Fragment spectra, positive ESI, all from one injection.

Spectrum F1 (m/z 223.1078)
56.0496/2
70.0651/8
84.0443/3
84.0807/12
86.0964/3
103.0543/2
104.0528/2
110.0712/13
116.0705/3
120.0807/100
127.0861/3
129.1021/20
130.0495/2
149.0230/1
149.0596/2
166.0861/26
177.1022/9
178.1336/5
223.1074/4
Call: [M+H]+ of C11H14N2O3; probably Glycyl-phenylalanine, NCC(=O)NC(Cc1ccccc1)C(=O)O or a near isomer. Observed at 113 s.
Peaks:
  70.0651 = C4H8N+
  84.0807 = C5H10N+
  120.0807 = C8H10N+
  166.0861 = C9H12NO2+ (C2H3NO lost)
  177.1022 = C10H13N2O+ (CH2O2 lost)
  223.1074 = precursor
Structure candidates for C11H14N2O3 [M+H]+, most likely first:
  Glycyl-phenylalanine, NCC(=O)NC(Cc1ccccc1)C(=O)O: 0.90
  not listed: 0.10

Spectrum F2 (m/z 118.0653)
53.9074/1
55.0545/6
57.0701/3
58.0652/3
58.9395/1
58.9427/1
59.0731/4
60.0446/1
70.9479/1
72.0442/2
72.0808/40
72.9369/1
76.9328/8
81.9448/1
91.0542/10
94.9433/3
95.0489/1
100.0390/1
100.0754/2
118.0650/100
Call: Ion formula C8H8N+; adduct and structure open. Observed at 138 s.

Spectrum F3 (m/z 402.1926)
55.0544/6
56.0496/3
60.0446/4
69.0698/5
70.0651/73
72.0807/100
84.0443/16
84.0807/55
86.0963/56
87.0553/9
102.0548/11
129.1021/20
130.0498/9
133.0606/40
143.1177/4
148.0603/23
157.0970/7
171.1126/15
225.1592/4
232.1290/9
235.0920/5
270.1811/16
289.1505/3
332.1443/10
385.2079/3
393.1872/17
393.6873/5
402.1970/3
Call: Small ions: 171.1126 C8H15N2O2+, 157.0970 C7H13N2O2+, 148.0603 C5H10NO4+, 130.0498 C5H8NO3+, 129.1021 C6H13N2O+, 102.0548 C4H8NO2+, 87.0553 C3H7N2O+, 86.0963 C5H12N+, 84.0807 C5H10N+, 84.0443 C4H6NO+, 72.0807 C4H10N+, 70.0651 C4H8N+, 55.0544 C4H7+. Possible markers: 86.0963 (leucine or isoleucine immonium), 84.0807 (lysine or pipecolate immonium), 84.0443 (glutamate or glutamine fragment). Observed at 180 s.

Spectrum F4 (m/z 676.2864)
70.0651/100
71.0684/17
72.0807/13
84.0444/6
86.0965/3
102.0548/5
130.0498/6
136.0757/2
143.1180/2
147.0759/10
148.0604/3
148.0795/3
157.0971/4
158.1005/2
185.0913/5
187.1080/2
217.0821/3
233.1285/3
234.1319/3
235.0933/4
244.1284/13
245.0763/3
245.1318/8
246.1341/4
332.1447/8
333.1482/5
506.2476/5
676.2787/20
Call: Likely formula C27H42N6O14 ([M+H]+, ion C27H43N6O14+). What was isolated is the M+1 isotope of that ion. Observed at 193 s.

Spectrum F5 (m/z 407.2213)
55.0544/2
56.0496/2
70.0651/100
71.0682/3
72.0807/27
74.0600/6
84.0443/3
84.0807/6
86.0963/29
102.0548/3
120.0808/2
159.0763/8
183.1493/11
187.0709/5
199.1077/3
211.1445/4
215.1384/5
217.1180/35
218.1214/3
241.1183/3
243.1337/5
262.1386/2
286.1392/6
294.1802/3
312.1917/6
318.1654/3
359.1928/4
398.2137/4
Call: Formula candidates: C18H35N2O6S+ (83% of fragment height). If right, neutral C18H34N2O6S, [M+H]+. Under C18H35N2O6S+: fragment formulas: 243.1337 C11H19N2O4+, 217.1180 C9H17N2O4+, 215.1384 C10H19N2O3+, 211.1445 C11H19N2O2+, 187.0709 C7H11N2O4+, 183.1493 C10H19N2O+, 159.0763 C6H11N2O3+, 86.0963 C5H12N+, 84.0807 C5H10N+, 74.0600 C3H8NO+, 72.0807 C4H10N+, 70.0651 C4H8N+. Observed at 238 s.

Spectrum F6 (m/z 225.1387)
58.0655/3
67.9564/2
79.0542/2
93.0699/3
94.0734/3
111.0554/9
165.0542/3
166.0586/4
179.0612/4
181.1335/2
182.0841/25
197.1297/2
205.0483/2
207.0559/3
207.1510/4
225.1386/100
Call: Small ions: 93.0699 C7H9+, 79.0542 C6H7+, 58.0655 C3H8N+. Observed at 282 s.

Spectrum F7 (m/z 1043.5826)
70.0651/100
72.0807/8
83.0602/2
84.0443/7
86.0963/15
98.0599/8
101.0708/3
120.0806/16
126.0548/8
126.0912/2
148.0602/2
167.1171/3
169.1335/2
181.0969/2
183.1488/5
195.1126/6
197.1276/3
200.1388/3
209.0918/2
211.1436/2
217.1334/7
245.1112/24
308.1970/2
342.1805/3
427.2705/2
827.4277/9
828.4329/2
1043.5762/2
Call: Small ions: 126.0548 C6H8NO2+, 120.0806 C8H10N+, 98.0599 C5H8NO+, 86.0963 C5H12N+, 84.0443 C4H6NO+, 72.0807 C4H10N+, 70.0651 C4H8N+. Possible markers: 120.0806 (phenylalanine immonium), 70.0651 (proline immonium). Observed at 310 s.

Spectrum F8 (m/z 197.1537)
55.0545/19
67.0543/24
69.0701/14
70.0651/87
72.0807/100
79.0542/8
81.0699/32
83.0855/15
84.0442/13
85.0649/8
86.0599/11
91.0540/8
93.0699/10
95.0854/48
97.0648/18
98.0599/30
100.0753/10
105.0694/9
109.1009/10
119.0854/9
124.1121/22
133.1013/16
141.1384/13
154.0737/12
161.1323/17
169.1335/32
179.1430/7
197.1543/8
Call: Losses from the precursor: 2 H2O to 161.1323. Small ions: 169.1335 C9H17N2O+, 141.1384 C8H17N2+, 124.1121 C8H14N+, 109.1009 C8H13+, 97.0648 C6H9O+, 95.0854 C7H11+, 93.0699 C7H9+, 85.0649 C5H9O+, 83.0855 C6H11+, 81.0699 C6H9+, 79.0542 C6H7+, 69.0701 C5H9+, 67.0543 C5H7+, 55.0545 C4H7+. Observed at 334 s.

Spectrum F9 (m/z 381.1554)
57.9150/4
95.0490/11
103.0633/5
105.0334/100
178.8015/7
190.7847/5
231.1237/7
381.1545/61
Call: Tentative composition C20H21N4O4+. Observed at 357 s.
Peaks:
  95.0490 = C6H7O+
  105.0334 = C7H5O+
  231.1237 = C12H15N4O+
  381.1545 = precursor
Structure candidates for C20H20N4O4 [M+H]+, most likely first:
  CCC(C)C(C(=O)O)N(C(=O)c1ccccc1)C(=O)c1cccc(N=[N+]=[N-])c1 (in silico): 0.12
  not listed: 0.88

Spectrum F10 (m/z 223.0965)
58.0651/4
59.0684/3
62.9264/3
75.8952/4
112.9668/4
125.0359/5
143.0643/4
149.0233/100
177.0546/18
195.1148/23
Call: [M+H]+ of C12H14O4; best candidate, uncertain: Diethyl phthalate, CCOC(=O)c1ccccc1C(=O)OCC. Observed at 377 s.
Peaks:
  149.0233 = C8H5O3+ (C4H10O lost)
  177.0546 = C10H9O3+ (C2H6O lost)
Structure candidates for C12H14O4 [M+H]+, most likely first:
  Diethyl phthalate, CCOC(=O)c1ccccc1C(=O)OCC: 0.61
  Monobutyl phthalate, CCCCOC(=O)c1ccccc1C(=O)O: 0.03
  not listed: 0.36

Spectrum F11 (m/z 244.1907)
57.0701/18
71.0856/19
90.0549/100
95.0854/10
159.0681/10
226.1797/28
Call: Likely formula C13H25NO3 ([M+H]+, ion C13H26NO3+). Observed at 391 s.
Peaks:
  57.0701 = C4H9+
  71.0856 = C5H11+
  90.0549 = C3H8NO2+
  95.0854 = C7H11+
  226.1797 = C13H24NO2+ (H2O lost)
Structure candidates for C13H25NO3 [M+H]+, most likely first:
  Ala-C10:0, CCCCCCCCCC(=O)NC(C)C(=O)O: 0.24
  not listed: 0.76

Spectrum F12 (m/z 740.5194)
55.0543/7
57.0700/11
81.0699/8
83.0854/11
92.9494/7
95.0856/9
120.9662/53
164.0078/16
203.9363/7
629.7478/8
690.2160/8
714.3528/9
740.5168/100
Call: Ion formula C39H76NNaO8P+; adduct and structure open. Observed at 498 s.

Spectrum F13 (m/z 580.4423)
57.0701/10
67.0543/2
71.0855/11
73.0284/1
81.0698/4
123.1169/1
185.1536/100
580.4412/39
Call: Likely CCCCCCCCC(=O)OCCOCCOCCOCCOCCOCCOC(=O)CCCCCCCC (C30H58O9, [M+NH4]+). Observed at 539 s.
Peaks:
  57.0701 = C4H9+ from *CCCC
  71.0855 = C5H11+ from *CCCCC
  81.0698 = C6H9+
  185.1536 = C11H21O2+ from *CCOC(=O)CCCCCCCC
  580.4412 = precursor
Structure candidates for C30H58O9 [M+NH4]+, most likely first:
  CCCCCCCCC(=O)OCCOCCOCCOCCOCCOCCOC(=O)CCCCCCCC: 0.77
  not listed: 0.23

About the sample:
Sample origin: Pseudomonas aeruginosa
Instrument: Q Exactive
Sample: medium: Lysogeny Broth (LB); strain: isolate VVP68; health: cystic fibrosis clinical isolate; material: culture; extract: ethanol
Data set: P aeruginosa specialized metabolome
Keywords: cystic fibrosis, pseudomonas
